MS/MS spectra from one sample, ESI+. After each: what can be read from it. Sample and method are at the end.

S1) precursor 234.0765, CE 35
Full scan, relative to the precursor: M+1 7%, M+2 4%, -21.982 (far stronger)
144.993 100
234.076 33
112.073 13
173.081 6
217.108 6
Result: [M+Na]+ of C7H17NO4S; best candidate, uncertain: C[N+](C)(CCO)CCCS(=O)(=O)[O-]. Class: Organic sulfonic acids and derivatives. Elutes at 1244 s.
Peak formulas, by exact mass: 234.076 C7H17NNaO4S+ (precursor); 144.993 C3H6NaO3S+ (C4H11NO lost); 112.073 C4H11NNaO+
Structure candidates for C7H17NO4S [M+Na]+, most likely first: C[N+](C)(CCO)CCCS(=O)(=O)[O-] 0.59; none of these 0.41

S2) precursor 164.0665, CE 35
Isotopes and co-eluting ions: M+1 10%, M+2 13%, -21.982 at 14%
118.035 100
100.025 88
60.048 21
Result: Likely magnesium adduct ion: MgC6H10N3O+. A better scan would help confirm this. Elutes at 1234 s.

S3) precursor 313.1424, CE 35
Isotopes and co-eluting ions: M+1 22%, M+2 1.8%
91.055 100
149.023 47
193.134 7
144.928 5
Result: Tentatively Benzyl butyl phthalate, CCCCOC(=O)c1ccccc1C(=O)OCc1ccccc1 or a related isomer (C19H20O4, [M+H]+). This spectrum alone may not be enough to confirm it. Elutes at 1230 s.
Peak formulas, by exact mass: 149.023 C8H5O3+; 91.055 C7H7+
Structure candidates for C19H20O4 [M+H]+, most likely first: Benzyl butyl phthalate, CCCCOC(=O)c1ccccc1C(=O)OCc1ccccc1 0.60; none of these 0.40

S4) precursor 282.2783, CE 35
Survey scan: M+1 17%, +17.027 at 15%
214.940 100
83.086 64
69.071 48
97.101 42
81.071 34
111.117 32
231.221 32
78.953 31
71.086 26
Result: Composition C18H36NO+; not identified further. Elutes at 1213 s.
Peak formulas, by exact mass: 111.117 C8H15+; 97.101 C7H13+; 83.086 C6H11+; 81.071 C6H9+; 71.086 C5H11+; 69.071 C5H9+

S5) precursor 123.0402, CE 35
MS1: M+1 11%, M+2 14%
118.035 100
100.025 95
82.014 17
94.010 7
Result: Likely magnesium adduct ion: MgC4H7N2O+. Elutes at 1220 s.

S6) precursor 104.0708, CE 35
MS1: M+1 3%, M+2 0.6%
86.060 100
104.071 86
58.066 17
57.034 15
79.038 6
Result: [M+H]+ of C4H9NO2; best candidate, uncertain: 3-aminoisobutanoic acid, CC(CN)C(=O)O. Elutes at 1230 s.
Peak formulas, by exact mass: 104.071 C4H10NO2+ (precursor); 86.060 C4H8NO+ (H2O lost); 58.066 C3H8N+ (CH2O2 lost); 57.034 C3H5O+ (CH5NO lost)
Structure candidates for C4H9NO2 [M+H]+, most likely first: 3-aminoisobutanoic acid, CC(CN)C(=O)O 0.62; none of these 0.38

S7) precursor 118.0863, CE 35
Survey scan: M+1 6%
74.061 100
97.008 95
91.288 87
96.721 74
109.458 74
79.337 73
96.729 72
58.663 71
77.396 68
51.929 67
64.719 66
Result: Composition C5H12NO2+; not identified further. Much of the strong signal is not assigned to this ion. Elutes at 1217 s.

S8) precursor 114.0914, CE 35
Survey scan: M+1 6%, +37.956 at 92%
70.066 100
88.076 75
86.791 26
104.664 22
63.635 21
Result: Ion C6H12NO+, likely [M+H]+ of C6H11NO; structure open. Elutes at 1237 s.
Peak formulas, by exact mass: 88.076 C4H10NO+ (C2H2 lost); 70.066 C4H8N+ (C2H4O lost)
Structure candidates for C6H13NO2 [M+H-H2O]+, most likely first: 4-(2-Hydroxyethyl)morpholine, OCCN1CCOCC1 0.16; none of these 0.84

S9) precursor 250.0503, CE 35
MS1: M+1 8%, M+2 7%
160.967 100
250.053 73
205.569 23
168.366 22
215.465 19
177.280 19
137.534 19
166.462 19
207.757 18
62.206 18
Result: Composition C7H17KNO4S+; not identified further. This ion alone may not settle the call. Elutes at 1217 s.

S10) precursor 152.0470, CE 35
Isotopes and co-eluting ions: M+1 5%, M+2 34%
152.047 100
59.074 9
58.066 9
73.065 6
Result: Tentative composition C6H11KNO+. This ion alone may not settle the call. Elutes at 1213 s.
Peak formulas, by exact mass: 152.047 C6H11KNO+ (precursor); 73.065 C4H9O+ (C2H2KN lost); 58.066 C3H8N+ (C3H3KO lost)

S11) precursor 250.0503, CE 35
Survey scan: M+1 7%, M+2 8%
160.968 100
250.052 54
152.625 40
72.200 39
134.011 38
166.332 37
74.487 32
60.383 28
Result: Composition C7H17KNO4S+; not identified further. This ion alone may not settle the call. Much of the strong signal is not assigned to this ion. Elutes at 1241 s.

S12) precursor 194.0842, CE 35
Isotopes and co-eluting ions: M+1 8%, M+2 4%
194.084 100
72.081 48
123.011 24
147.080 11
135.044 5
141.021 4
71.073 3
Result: Tentative composition C7H16NO3S+. Elutes at 1237 s.
Peak formulas, by exact mass: 194.084 C7H16NO3S+ (precursor); 123.011 C3H7O3S+ (C4H9N lost); 72.081 C4H10N+

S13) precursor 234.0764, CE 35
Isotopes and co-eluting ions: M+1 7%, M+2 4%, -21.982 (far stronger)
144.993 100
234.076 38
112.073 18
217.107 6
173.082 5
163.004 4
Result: [M+Na]+ of C7H17NO4S; best candidate, uncertain: C[N+](C)(CCO)CCCS(=O)(=O)[O-]. Elutes at 1220 s.
Peak formulas, by exact mass: 234.076 C7H17NNaO4S+ (precursor); 163.004 C3H8NaO4S+ (C4H9N lost); 144.993 C3H6NaO3S+ (C4H11NO lost); 112.073 C4H11NNaO+
Structure candidates for C7H17NO4S [M+Na]+, most likely first: C[N+](C)(CCO)CCCS(=O)(=O)[O-] 0.59; none of these 0.41

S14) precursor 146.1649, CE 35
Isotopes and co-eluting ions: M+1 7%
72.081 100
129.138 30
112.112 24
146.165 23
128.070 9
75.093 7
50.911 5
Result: Likely spermidine, NCCCCNCCCN or a close isomer (C7H19N3, [M+H]+). Elutes at 1234 s.
Peak formulas, by exact mass: 146.165 C7H20N3+ (precursor); 129.138 C7H17N2+ (NH3 lost); 75.093 C3H11N2+ (C4H9N lost); 72.081 C4H10N+ (C3H10N2 lost)
Structure candidates for C7H19N3 [M+H]+, most likely first: spermidine, NCCCCNCCCN 0.45; none of these 0.55

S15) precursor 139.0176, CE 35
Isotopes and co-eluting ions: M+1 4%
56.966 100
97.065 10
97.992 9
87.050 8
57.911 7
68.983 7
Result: Likely calcium adduct ion: CaC4H7N2O+. Elutes at 1227 s.

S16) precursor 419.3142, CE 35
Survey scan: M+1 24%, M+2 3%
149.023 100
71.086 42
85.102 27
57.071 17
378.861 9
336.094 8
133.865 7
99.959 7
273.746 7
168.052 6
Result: Ion C26H43O4+, likely [M+H]+ of C26H42O4; structure open. Class: Benzene and substituted derivatives. Elutes at 1238 s.
Peak formulas, by exact mass: 149.023 C8H5O3+; 85.102 C6H13+; 71.086 C5H11+; 57.071 C4H9+
Structure candidates for C26H42O4 [M+H]+, most likely first: Diisononyl phthalate, CC(C)CCCCCCOC(=O)c1ccccc1C(=O)OCCCCCCC(C)C 0.30; Bis(3,5,5-trimethylhexyl) phthalate, CC(CCOC(=O)c1ccccc1C(=O)OCCC(C)CC(C)(C)C)CC(C)(C)C 0.05; bis(2,4-dimethylheptyl) benzene-1,2-dicarboxylate, CCCC(C)CC(C)COC(=O)c1ccccc1C(=O)OCC(C)CC(C)CCC 0.03; none of these 0.62

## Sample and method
Species: Mus musculus
Acquired on: Thermo Q Exactive Orbitrap
Preparation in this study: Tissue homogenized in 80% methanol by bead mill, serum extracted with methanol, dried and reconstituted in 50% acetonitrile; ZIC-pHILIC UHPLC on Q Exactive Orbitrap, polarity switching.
Treatment: 13C-glucose infusion of dam for 3 hours
Health: diabetic pregnancy (hyperglycemic)
Genotype: Akita diabetic dam
Material: fetal heart
Time: embryonic day 12
Study: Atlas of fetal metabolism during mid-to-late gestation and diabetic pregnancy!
